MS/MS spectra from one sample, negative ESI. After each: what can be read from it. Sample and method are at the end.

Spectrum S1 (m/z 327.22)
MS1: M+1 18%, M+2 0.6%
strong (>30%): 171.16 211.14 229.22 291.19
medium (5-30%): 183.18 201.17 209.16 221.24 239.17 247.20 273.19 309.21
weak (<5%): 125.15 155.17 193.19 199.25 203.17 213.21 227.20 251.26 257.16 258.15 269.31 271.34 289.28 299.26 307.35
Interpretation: Best ion formula, uncertain: C18H31O5-. A better scan would help confirm this. Elutes at 30.1 min. CE 35.

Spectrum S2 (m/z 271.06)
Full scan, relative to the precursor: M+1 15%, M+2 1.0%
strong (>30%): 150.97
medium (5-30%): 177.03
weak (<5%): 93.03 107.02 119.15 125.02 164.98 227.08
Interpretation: Best ion formula, uncertain: C15H11O5-. A better scan would help confirm this. Elutes at 30.5 min. CE 35.

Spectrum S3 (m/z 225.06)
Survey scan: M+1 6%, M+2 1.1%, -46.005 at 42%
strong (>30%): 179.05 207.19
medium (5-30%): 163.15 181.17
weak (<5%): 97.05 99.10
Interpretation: Best ion formula, uncertain: C7H13O8-. (p = 0.41). Elutes at 30.2 min. CE 35.

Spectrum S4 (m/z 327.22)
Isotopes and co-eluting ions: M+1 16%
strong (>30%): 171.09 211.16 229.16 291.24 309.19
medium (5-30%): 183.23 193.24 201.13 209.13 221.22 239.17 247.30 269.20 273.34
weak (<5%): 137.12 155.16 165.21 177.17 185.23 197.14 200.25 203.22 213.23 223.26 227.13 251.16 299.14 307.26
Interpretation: Best ion formula, uncertain: C18H31O5-. A better scan would help confirm this. Elutes at 30.2 min. CE 35.

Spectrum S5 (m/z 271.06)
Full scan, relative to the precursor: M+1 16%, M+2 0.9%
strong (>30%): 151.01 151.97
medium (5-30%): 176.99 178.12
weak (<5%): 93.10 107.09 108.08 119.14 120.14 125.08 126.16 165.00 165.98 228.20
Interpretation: Best ion formula, uncertain: C15H11O5-. A better scan would help confirm this. Elutes at 30.4 min. CE 35.

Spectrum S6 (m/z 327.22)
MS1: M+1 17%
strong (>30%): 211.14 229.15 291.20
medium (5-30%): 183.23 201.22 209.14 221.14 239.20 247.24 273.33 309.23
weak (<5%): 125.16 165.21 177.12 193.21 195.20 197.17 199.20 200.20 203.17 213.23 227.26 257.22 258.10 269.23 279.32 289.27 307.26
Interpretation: Best ion formula, uncertain: C18H31O5-. A better scan would help confirm this. Elutes at 30.2 min. CE 35.

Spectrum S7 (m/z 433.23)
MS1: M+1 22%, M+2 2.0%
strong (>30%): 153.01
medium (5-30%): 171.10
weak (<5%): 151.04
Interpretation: Best ion formula, uncertain: C21H38O7P-. A better scan would help confirm this. Elutes at 30.3 min. CE 35.

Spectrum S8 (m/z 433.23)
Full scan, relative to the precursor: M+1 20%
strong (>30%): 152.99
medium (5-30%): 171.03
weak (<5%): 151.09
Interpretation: Best ion formula, uncertain: C21H38O7P-. A better scan would help confirm this. Elutes at 30.4 min. CE 35.

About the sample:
Listed for the study as a whole: Jatropha curcas, blank sample
Mass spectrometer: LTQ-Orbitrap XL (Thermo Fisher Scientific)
Run details: tissue: fruit; isolate: KDRI2022_SE15_JC0001; dev stage: stage 1 (female flower-buds); organism: Jatropha curcas
Title: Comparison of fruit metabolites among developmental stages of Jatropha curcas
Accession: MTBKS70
